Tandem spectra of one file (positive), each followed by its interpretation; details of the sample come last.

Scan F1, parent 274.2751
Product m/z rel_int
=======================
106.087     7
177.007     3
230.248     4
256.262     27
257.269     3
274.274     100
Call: Best ion formula, uncertain: C16H36NO2+. Confidence 0.71. Retention 5.7 min.
Assigned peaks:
- m/z 106.087 C4H12NO2+
- m/z 230.248 C14H32NO+ (C2H4O lost)
- m/z 256.262 C16H34NO+ (H2O lost)
- m/z 274.274 C16H36NO2+ (precursor)

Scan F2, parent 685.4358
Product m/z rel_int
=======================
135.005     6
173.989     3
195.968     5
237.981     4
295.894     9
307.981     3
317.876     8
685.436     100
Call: Ion formula C42H63NaO4P+; adduct and structure open. This ion alone may not settle the call. Retention 11.7 min.

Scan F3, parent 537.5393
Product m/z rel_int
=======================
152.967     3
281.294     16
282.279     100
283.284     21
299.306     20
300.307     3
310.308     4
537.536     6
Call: [M+H]+ of C34H68N2O2; probably N-[2-(hexadecanoylamino)ethyl]hexadecanamide, CCCCCCCCCCCCCCCC(=O)NCCNC(=O)CCCCCCCCCCCCCCC or a near isomer. Likely class: Fatty Acyls. Confidence 0.72. Retention 11.9 min.
Assigned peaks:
- m/z 281.294 C18H37N2+
- m/z 282.279 C18H36NO+
- m/z 299.306 C18H39N2O+
- m/z 537.536 C34H69N2O2+ (precursor)
Possible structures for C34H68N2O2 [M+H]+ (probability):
- 72% N-[2-(hexadecanoylamino)ethyl]hexadecanamide, CCCCCCCCCCCCCCCC(=O)NCCNC(=O)CCCCCCCCCCCCCCC
- 28% not listed

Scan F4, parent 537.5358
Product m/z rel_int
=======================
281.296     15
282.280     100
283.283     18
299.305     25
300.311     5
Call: Tentatively N-[2-(hexadecanoylamino)ethyl]hexadecanamide, CCCCCCCCCCCCCCCC(=O)NCCNC(=O)CCCCCCCCCCCCCCC or a related isomer (C34H68N2O2, [M+H]+). Likely class: Fatty Acyls. Confidence 0.68. Retention 11.9 min.
Assigned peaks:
- m/z 281.296 C18H37N2+
- m/z 282.280 C18H36NO+
- m/z 299.305 C18H39N2O+
Possible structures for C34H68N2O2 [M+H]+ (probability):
- 68% N-[2-(hexadecanoylamino)ethyl]hexadecanamide, CCCCCCCCCCCCCCCC(=O)NCCNC(=O)CCCCCCCCCCCCCCC
- 32% not listed

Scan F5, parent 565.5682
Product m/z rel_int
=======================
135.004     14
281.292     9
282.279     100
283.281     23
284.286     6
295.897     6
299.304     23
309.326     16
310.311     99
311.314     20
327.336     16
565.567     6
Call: [M+H]+ of C36H72N2O2; probably N-[2-(hexadecanoylamino)ethyl]octadecanamide, CCCCCCCCCCCCCCCCCC(=O)NCCNC(=O)CCCCCCCCCCCCCCC or a near isomer. Likely class: Fatty Acyls. Confidence 0.73. Retention 13.0 min.
Assigned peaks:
- m/z 282.279 C18H36NO+
- m/z 309.326 C20H41N2+
- m/z 310.311 C20H40NO+
- m/z 327.336 C20H43N2O+
- m/z 565.567 C36H73N2O2+ (precursor)
Possible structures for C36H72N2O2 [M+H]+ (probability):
- 73% N-[2-(hexadecanoylamino)ethyl]octadecanamide, CCCCCCCCCCCCCCCCCC(=O)NCCNC(=O)CCCCCCCCCCCCCCC
- 27% not listed

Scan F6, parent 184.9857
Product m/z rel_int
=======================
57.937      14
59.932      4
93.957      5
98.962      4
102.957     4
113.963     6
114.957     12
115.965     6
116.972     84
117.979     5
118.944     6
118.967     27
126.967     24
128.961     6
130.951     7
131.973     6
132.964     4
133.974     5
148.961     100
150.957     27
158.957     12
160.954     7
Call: Reads as inorganic or metal-containing ion. Confidence 0.80. Retention 13.2 min.

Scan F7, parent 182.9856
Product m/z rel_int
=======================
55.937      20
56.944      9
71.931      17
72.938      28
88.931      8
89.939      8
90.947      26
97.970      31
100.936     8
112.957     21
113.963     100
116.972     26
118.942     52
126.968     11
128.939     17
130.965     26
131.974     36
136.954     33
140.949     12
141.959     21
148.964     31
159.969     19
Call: Reads as inorganic or metal-containing ion. Confidence 0.80. Retention 13.3 min.

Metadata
Instrument: maXis
Run type: blank
Method: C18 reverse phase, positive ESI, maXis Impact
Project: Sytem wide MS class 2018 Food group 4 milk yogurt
Keywords: yogurt, milk, food, GFOP
Repository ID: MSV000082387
